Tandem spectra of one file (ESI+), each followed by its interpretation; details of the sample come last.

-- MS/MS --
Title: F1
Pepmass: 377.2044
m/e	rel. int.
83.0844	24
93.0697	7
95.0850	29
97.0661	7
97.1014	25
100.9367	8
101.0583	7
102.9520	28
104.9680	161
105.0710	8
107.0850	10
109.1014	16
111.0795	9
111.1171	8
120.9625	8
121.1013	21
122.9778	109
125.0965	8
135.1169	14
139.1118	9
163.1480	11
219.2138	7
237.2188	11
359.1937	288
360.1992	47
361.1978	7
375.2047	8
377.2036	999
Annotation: Neutral losses: H2O to 359.1937. Fragments with one fitting formula: 121.1013 C9H13+, 109.1014 C8H13+, 97.1014 C7H13+, 95.0850 C7H11+. Retention time: 5.4 min.

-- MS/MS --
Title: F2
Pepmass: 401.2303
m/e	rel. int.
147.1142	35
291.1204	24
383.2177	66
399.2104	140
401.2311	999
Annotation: C22H34NaO5+; most likely C22H34O5 as [M+Na]+. No structure assigned. Retention time: 5.5 min.

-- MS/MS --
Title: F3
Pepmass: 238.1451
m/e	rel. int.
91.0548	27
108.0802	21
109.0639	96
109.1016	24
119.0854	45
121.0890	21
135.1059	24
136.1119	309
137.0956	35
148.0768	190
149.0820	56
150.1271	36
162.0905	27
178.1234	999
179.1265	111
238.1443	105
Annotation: C13H20NO3+; most likely C13H19NO3 as [M+H]+. No structure assigned. Retention time: 5.5 min.
Assigned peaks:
- m/z 238.1443 C13H20NO3+ (precursor)
- m/z 178.1234 C11H16NO+
- m/z 136.1119 C9H14N+
- m/z 119.0854 C9H11+
- m/z 109.0639 C7H9O+

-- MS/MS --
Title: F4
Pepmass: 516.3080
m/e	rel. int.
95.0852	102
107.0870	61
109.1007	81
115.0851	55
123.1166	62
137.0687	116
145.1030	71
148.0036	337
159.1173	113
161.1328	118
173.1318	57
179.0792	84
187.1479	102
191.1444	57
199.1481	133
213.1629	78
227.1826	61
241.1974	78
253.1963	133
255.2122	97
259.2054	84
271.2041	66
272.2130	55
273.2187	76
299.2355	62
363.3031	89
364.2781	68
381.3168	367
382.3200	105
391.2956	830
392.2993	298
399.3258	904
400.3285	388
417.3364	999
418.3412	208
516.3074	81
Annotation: The ion is C27H47O7S+. What was isolated is the M+1 isotope of that ion. Retention time: 5.7 min.

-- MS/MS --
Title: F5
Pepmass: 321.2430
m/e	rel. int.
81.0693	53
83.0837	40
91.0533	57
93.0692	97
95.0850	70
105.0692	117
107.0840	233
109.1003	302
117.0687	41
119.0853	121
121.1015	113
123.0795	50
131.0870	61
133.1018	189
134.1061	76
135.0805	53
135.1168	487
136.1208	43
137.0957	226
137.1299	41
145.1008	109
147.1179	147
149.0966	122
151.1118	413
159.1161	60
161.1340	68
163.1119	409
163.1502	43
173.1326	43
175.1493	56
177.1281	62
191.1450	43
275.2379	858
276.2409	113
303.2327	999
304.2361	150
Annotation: Tentatively 12,15-Epoxy-13,14-dimethyloctadeca-12,14,16-trienoic acid, CC=Cc1oc(CCCCCCCCCCC(=O)O)c(C)c1C or a related isomer (C20H32O3, [M+H]+). Retention time: 5.9 min.
Assigned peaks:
- m/z 303.2327 C20H31O2+
- m/z 275.2379 C19H31O+
- m/z 177.1281 C12H17O+
- m/z 173.1326 C13H17+
- m/z 163.1119 C11H15O+
- m/z 159.1161 C12H15+
- m/z 151.1118 C10H15O+
- m/z 149.0966 C10H13O+
- m/z 145.1008 C11H13+
- m/z 137.0957 C9H13O+
- m/z 135.1168 C10H15+
- m/z 135.0805 C9H11O+
- m/z 133.1018 C10H13+
- m/z 123.0795 C8H11O+
- m/z 121.1015 C9H13+
- m/z 119.0853 C9H11+
- m/z 109.1003 C8H13+
- m/z 105.0692 C8H9+
- m/z 95.0850 C7H11+
- m/z 93.0692 C7H9+
- m/z 91.0533 C7H7+
- m/z 81.0693 C6H9+
Candidates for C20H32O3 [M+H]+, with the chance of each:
- 12,15-Epoxy-13,14-dimethyloctadeca-12,14,16-trienoic acid, CC=Cc1oc(CCCCCCCCCCC(=O)O)c(C)c1C 57%
- 6-Oxocativic acid, CC1=CC(=O)C2C(C)(C)CCCC2(C)C1CCC(C)CC(=O)O 6%
- other 37%

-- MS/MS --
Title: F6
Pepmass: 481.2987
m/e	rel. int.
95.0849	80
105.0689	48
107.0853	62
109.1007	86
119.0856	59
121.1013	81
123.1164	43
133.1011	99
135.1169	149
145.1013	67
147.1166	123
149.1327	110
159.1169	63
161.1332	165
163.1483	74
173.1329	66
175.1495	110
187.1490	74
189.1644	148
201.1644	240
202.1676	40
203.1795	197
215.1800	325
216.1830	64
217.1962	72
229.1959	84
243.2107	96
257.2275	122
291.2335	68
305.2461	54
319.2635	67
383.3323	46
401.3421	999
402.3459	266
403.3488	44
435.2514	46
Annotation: C27H45O5S+; most likely C27H48O7S as [M+H-2H2O]+. No structure assigned. Retention time: 6.0 min.
Assigned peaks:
- m/z 401.3421 C27H45O2+
- m/z 383.3323 C27H43O+
- m/z 319.2635 C21H35O2+
- m/z 305.2461 C20H33O2+
- m/z 291.2335 C16H35O2S+
- m/z 257.2275 C19H29+
- m/z 243.2107 C18H27+
- m/z 229.1959 C17H25+
- m/z 215.1800 C16H23+
- m/z 203.1795 C15H23+
- m/z 201.1644 C15H21+
- m/z 189.1644 C14H21+
- m/z 187.1490 C14H19+
- m/z 173.1329 C13H17+
- m/z 163.1483 C12H19+
- m/z 161.1332 C12H17+
- m/z 159.1169 C12H15+
- m/z 149.1327 C11H17+
- m/z 147.1166 C11H15+
- m/z 145.1013 C11H13+
- m/z 135.1169 C10H15+
- m/z 133.1011 C10H13+
- m/z 123.1164 C9H15+
- m/z 121.1013 C9H13+
- m/z 119.0856 C9H11+
- m/z 109.1007 C8H13+
- m/z 107.0853 C8H11+
- m/z 105.0689 C8H9+
- m/z 95.0849 C7H11+

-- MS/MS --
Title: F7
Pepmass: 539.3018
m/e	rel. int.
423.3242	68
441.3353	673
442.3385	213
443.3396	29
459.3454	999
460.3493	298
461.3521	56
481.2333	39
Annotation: C27H48NaO7S+; most likely C27H48O7S as [M+Na]+. No structure assigned. Retention time: 6.1 min.
Assigned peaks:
- m/z 459.3454 C27H48NaO4+
- m/z 441.3353 C27H46NaO3+
- m/z 423.3242 C24H48NaO2S+

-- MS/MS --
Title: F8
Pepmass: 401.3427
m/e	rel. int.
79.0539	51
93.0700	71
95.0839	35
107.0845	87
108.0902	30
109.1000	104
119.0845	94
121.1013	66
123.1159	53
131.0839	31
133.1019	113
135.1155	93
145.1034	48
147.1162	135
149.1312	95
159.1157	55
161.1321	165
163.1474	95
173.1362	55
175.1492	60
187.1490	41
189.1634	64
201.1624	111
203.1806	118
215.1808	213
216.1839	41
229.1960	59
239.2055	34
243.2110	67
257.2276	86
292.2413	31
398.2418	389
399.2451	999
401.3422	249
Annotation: The ion is C27H45O2+. A better scan would help confirm this. Some main peaks are unassigned, so the spectrum may be mixed. Retention time: 6.1 min.

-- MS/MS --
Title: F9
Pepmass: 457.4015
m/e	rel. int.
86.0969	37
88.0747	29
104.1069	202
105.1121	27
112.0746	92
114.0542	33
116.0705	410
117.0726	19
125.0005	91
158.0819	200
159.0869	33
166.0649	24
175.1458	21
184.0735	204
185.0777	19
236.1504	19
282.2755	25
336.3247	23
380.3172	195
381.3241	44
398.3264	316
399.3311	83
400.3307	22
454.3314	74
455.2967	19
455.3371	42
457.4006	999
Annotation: Formula candidates: C26H53N2O4+ (score 0.39, explains 68%). Neutral losses: C3H9N to 398.3264. Fragments with one fitting formula: 158.0819 C7H12NO3+, 116.0705 C5H10NO2+, 114.0542 C5H8NO2+, 104.1069 C5H14NO+, 88.0747 C4H10NO+, 86.0969 C5H12N+. Retention time: 6.1 min.

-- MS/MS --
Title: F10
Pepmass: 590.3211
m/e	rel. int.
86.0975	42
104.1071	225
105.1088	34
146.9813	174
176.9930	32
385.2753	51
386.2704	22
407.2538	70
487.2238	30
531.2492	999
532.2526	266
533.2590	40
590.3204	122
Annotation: Tentatively the lipid LPC 22:6 (C30H50NO7P, [M+Na]+). Retention time: 6.4 min.
Assigned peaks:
- m/z 590.3204 C30H50NNaO7P+ (precursor)
- m/z 531.2492 C27H41NaO7P+
- m/z 146.9813 C2H5NaO4P+
- m/z 104.1071 C5H14NO+

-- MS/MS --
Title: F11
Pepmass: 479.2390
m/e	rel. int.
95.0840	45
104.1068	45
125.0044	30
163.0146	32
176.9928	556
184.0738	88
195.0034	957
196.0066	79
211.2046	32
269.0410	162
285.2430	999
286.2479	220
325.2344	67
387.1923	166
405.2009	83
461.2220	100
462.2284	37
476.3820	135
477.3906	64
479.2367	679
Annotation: Likely the lipid LPG 14:0 (C20H41O9P, [M+Na]+). Retention time: 6.5 min.
Assigned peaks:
- m/z 479.2367 C20H41NaO9P+ (precursor)
- m/z 405.2009 C17H35NaO7P+
- m/z 325.2344 C17H34NaO4+
- m/z 285.2430 C17H33O3+
- m/z 269.0410 C8H14O8P+
- m/z 195.0034 C3H9NaO6P+
- m/z 176.9928 C3H7NaO5P+

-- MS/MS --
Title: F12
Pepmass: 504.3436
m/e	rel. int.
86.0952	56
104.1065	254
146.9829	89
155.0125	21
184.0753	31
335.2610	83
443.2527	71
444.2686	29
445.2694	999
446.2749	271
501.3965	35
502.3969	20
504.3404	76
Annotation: Tentatively the lipid LPC O-16:0 (C24H52NO6P, [M+Na]+). Retention time: 6.7 min.
Assigned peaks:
- m/z 504.3404 C24H52NNaO6P+ (precursor)
- m/z 445.2694 C21H43NaO6P+
- m/z 104.1065 C5H14NO+

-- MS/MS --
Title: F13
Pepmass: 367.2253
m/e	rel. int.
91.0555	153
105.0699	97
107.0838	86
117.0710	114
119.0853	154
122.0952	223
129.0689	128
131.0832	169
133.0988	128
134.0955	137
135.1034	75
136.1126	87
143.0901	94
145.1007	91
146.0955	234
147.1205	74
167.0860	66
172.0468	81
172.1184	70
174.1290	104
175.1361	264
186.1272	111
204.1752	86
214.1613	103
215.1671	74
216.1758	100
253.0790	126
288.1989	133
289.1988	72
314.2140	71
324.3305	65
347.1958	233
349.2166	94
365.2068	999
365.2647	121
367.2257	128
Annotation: Tentative composition C22H32NaO3+. A better scan would help confirm this. Retention time: 6.9 min.

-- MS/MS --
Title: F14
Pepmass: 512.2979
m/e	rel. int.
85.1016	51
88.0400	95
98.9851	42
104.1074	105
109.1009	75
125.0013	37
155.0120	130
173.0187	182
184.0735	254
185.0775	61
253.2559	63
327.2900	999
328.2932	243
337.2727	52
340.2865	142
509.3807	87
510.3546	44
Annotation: Likely the lipid LPS 17:0 (C23H46NO9P, [M+H]+). Retention time: 7.0 min.
Assigned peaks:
- m/z 337.2727 C21H37O3+
- m/z 327.2900 C20H39O3+
- m/z 184.0735 C5H15NO4P+
- m/z 109.1009 C8H13+
- m/z 104.1074 C5H14NO+
- m/z 88.0400 C3H6NO2+
- m/z 85.1016 C6H13+

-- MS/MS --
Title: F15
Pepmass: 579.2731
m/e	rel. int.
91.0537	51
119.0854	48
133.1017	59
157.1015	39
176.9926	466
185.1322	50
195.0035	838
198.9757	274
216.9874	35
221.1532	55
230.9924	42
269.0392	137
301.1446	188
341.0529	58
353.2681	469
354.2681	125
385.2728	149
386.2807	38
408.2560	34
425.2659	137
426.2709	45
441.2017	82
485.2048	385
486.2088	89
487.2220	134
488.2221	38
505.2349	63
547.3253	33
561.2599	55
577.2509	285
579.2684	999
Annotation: Tentatively the lipid LPG 22:6 (C28H45O9P, [M+Na]+). A better scan would help confirm this. Retention time: 7.1 min.
Assigned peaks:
- m/z 579.2684 C28H45NaO9P+ (precursor)
- m/z 561.2599 C28H43NaO8P+
- m/z 353.2681 C21H37O4+
- m/z 301.1446 C18H21O4+
- m/z 221.1532 C14H21O2+
- m/z 216.9874 C5H7NaO6P+
- m/z 198.9757 C5H5NaO5P+
- m/z 195.0035 C3H9NaO6P+
- m/z 185.1322 C14H17+
- m/z 176.9926 C3H7NaO5P+
- m/z 157.1015 C12H13+
- m/z 133.1017 C10H13+
- m/z 119.0854 C9H11+
- m/z 91.0537 C7H7+

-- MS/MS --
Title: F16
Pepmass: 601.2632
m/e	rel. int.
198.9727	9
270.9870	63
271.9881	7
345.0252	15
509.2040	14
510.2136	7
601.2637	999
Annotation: Tentative composition C30H42NaO11+. A better scan would help confirm this. Retention time: 7.1 min.
Assigned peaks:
- m/z 601.2637 C30H42NaO11+ (precursor)
- m/z 509.2040 C25H33O11+
- m/z 198.9727 C3H3O10+

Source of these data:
Source: Kyphosus vaigiensis
Instrument: maXis
Preparation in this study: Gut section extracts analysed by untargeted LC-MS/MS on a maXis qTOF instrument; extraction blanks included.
Material: gut (foregut or midgut)
Treatment: mixed Sargassum and Gracilaria diet
Setting: farmed
Project: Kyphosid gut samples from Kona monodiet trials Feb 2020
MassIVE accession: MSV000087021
